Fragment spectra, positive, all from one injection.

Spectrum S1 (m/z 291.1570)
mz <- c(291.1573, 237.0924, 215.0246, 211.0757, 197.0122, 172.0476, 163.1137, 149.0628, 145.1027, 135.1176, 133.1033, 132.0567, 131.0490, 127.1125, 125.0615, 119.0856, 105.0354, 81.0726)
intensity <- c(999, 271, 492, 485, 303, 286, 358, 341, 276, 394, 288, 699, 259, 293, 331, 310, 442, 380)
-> Ion formula probably C15H24NaO4+. Another ion of the same compound would help confirm this. (p = 0.64). Eluted at 260 s.
Assigned peaks: 105.0354 C7H5O+ (loss of C8H19NaO3) | 119.0856 C9H11+ (loss of C6H13NaO4) | 125.0615 C7H9O2+ (loss of C8H15NaO2) | 127.1125 C8H15O+ (loss of C7H9NaO3) | 131.0490 C9H7O+ (loss of C6H17NaO3) | 133.1033 C10H13+ (loss of C5H11NaO4) | 135.1176 C10H15+ (loss of C5H9NaO4) | 145.1027 C11H13+ (loss of C4H11NaO4) | 163.1137 C11H15O+ (loss of C4H9NaO3) | 291.1573 C15H24NaO4+ (precursor)

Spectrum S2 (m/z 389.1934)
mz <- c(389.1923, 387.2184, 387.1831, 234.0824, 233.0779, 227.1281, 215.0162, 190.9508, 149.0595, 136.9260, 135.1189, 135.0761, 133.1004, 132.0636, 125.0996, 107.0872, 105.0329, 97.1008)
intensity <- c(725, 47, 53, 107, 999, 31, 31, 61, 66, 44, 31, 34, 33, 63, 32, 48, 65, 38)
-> Ion formula probably C20H30NaO6+. (p = 0.77). Eluted at 368 s.
Assigned peaks: 107.0872 C8H11+ | 233.0779 C11H14NaO4+ (loss of C9H16O2) | 389.1923 C20H30NaO6+ (precursor)

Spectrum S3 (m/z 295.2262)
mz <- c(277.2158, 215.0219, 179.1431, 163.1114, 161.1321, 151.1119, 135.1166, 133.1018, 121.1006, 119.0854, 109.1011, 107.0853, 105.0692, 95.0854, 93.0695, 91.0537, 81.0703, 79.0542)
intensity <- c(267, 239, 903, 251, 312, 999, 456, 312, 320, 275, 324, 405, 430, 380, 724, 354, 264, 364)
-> C18H31O3+; most likely C18H30O3 as [M+H]+. No structure assigned. (p = 0.81). Eluted at 403 s.
Assigned peaks: 79.0542 C6H7+ | 81.0703 C6H9+ | 91.0537 C7H7+ | 93.0695 C7H9+ | 95.0854 C7H11+ | 105.0692 C8H9+ (loss of C10H22O3) | 107.0853 C8H11+ (loss of C10H20O3) | 109.1011 C8H13+ (loss of C10H18O3) | 119.0854 C9H11+ (loss of C9H20O3) | 121.1006 C9H13+ (loss of C9H18O3) | 133.1018 C10H13+ (loss of C8H18O3) | 135.1166 C10H15+ (loss of C8H16O3) | 151.1119 C10H15O+ (loss of C8H16O2) | 161.1321 C12H17+ (loss of C6H14O3) | 163.1114 C11H15O+ (loss of C7H16O2) | 179.1431 C12H19O+ (loss of C6H12O2) | 277.2158 C18H29O2+ (loss of H2O)

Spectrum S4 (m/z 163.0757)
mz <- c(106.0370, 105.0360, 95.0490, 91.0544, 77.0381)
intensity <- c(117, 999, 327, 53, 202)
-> Composition C10H11O2+; not identified further. This scan alone may not settle the call. Some main peaks are unassigned, so the spectrum may be mixed. Eluted at 337 s.

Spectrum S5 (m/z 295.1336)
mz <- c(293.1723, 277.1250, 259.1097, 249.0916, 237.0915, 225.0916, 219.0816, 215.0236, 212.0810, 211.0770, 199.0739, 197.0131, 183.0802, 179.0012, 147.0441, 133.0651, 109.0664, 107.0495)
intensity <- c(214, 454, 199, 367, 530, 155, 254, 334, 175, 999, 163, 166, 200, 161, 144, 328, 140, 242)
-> C19H19O3+; most likely C19H18O3 as [M+H]+. No structure assigned. (p = 0.82). Eluted at 251 s.
Assigned peaks: 107.0495 C7H7O+ (loss of C12H12O2) | 109.0664 C7H9O+ (loss of C12H10O2) | 133.0651 C9H9O+ (loss of C10H10O2) | 147.0441 C9H7O2+ (loss of C10H12O) | 183.0802 C13H11O+ (loss of C6H8O2) | 199.0739 C13H11O2+ (loss of C6H8O) | 211.0770 C14H11O2+ (loss of C5H8O) | 219.0816 C16H11O+ (loss of C3H8O2) | 225.0916 C15H13O2+ (loss of C4H6O) | 237.0915 C16H13O2+ (loss of C3H6O) | 249.0916 C17H13O2+ (loss of C2H6O) | 259.1097 C19H15O+ (loss of 2 H2O) | 277.1250 C19H17O2+ (loss of H2O)
Ranked candidates for C19H18O3 [M+H]+: Oc1ccc2cc1-c1cc(ccc1O)CC(O)C=CC=CC2: 6% | O=C1C=CCCc2ccc(O)c(c2)-c2cc(ccc2O)CC1: 4% | O=C1C=CCc2ccc(O)c(c2)-c2cc(ccc2O)CCC1: 3% | none of these: 87%

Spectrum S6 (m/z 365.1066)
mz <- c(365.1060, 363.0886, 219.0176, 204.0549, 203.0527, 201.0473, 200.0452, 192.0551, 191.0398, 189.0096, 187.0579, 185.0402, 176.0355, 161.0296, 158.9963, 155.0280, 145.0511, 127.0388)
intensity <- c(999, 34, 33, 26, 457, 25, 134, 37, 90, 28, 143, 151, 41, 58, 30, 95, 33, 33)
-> C12H22NaO11+; most likely C12H22O11 as [M+Na]+. No structure assigned. (p = 0.79). Eluted at 16 s.
Assigned peaks: 127.0388 C6H7O3+ | 145.0511 C6H9O4+ | 185.0402 C6H10NaO5+ (loss of C6H12O6) | 187.0579 C6H12NaO5+ (loss of C6H10O6) | 203.0527 C6H12NaO6+ (loss of C6H10O5) | 365.1060 C12H22NaO11+ (precursor)

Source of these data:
Study organism: Homo sapiens
Instrument: maXis
Preparation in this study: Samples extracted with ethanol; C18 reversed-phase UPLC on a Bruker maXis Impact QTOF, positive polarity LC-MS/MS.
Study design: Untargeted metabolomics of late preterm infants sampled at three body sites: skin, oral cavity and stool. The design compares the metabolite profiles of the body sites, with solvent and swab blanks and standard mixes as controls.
Sample metadata: method: C18 RP-UPLC maXis Impact positive mode
